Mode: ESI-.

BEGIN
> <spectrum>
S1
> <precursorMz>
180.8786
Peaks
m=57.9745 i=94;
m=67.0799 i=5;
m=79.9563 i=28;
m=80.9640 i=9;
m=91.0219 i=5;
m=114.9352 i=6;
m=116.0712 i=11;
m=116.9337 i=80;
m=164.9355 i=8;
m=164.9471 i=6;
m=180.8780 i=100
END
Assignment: Likely inorganic or metal-containing ion. Estimated probability 0.80. It comes off at 13.1 min. Energy setting: 30.

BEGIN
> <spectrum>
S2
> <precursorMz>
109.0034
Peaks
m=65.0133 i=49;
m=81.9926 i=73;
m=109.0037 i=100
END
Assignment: Likely inorganic or metal-containing ion. A better scan would help confirm this. Estimated probability 0.78. It comes off at 13.1 min. Energy setting: 30.

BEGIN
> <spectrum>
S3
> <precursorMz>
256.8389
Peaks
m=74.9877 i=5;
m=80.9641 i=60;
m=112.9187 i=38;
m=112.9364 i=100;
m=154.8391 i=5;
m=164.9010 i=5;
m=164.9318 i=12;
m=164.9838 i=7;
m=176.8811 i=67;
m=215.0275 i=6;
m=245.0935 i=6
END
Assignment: Likely inorganic or metal-containing ion. Estimated probability 0.80. It comes off at 13.1 min. Energy setting: 30.

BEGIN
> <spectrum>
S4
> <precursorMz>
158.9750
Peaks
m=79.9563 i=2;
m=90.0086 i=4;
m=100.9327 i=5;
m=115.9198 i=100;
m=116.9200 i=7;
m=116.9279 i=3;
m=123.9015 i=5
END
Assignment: Likely inorganic or metal-containing ion. Estimated probability 0.80. The spectrum may be mixed. It comes off at 13.1 min. Energy setting: 30.

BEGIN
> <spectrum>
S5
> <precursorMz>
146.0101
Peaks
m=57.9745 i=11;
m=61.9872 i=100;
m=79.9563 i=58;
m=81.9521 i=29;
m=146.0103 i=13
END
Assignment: Likely inorganic or metal-containing ion. Estimated probability 0.80. It comes off at 13.1 min. Energy setting: 30.

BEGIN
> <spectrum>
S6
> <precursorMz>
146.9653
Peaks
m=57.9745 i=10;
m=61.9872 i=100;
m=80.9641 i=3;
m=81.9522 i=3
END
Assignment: Likely inorganic or metal-containing ion. Estimated probability 0.65. It comes off at 13.1 min. Energy setting: 30.

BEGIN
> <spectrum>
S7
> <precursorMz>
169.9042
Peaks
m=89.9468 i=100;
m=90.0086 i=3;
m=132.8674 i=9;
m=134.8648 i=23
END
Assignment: Likely inorganic or metal-containing ion. Estimated probability 0.80. The spectrum may be mixed. It comes off at 13.1 min. Energy setting: 30.

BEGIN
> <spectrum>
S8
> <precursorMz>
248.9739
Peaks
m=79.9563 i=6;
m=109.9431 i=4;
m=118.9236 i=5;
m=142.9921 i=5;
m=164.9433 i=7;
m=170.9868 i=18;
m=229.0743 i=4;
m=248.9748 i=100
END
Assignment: Likely inorganic or metal-containing ion. Estimated probability 0.65. It comes off at 13.1 min. Energy setting: 30.

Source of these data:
Source: Homo sapiens
MS platform: Thermo Q Exactive Orbitrap
Material: cultured cells
Method: negative mode, reversed phase
Time: 24 h
Strain: 5637 bladder cancer cell line
This injection: chromatography: Reversed phase; Acquity UPLC HSS T3 (150 x 2.1mm,1.8um); sample source: T24 cells
Dataset: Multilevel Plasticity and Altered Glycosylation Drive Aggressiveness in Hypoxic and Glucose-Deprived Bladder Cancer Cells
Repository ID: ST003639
